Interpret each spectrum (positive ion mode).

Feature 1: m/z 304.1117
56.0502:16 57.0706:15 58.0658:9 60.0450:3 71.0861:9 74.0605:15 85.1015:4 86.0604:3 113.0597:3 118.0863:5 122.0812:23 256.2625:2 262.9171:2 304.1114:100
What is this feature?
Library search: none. No confident formula. Low-mass fragments fit 122.0812 C4H12NO3+, 118.0863 C5H12NO2+, 113.0597 C6H9O2+, 86.0604 C4H8NO+, 85.1015 C6H13+, 74.0605 C3H8NO+, 71.0861 C5H11+, 60.0450 C2H6NO+, 58.0658 C3H8N+, 57.0706 C4H9+, 56.0502 C3H6N+. Retention time: 327 s.

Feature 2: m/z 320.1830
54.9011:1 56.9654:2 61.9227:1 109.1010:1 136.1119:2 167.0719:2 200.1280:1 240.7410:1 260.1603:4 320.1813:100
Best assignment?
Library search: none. No confident formula. Low-mass fragments fit 136.1119 C9H14N+, 109.1010 C8H13+. Retention time: 358 s.

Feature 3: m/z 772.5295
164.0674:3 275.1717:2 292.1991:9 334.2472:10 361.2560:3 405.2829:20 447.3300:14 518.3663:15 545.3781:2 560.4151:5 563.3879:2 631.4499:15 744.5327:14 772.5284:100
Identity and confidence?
Likely formula C39H71N7O7 ([M+Na]+, ion C39H71N7NaO7+). This ion alone may not settle the call. Retention time: 394 s.
Peak assignments: 275.1717 C11H23N4O4+; 334.2472 C17H33N3NaO2+; 361.2560 C15H33N6O4+; 545.3781 C27H50N6NaO4+; 772.5284 precursor

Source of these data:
Acquired on: Q Exactive Plus
Extract: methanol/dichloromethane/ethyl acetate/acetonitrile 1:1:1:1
State: FL
Material: backyard soil
Method: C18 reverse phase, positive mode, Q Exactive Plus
Setting: city: Saint Petersburg
Dataset: Universtiy of Oklahoma USA soils 2019
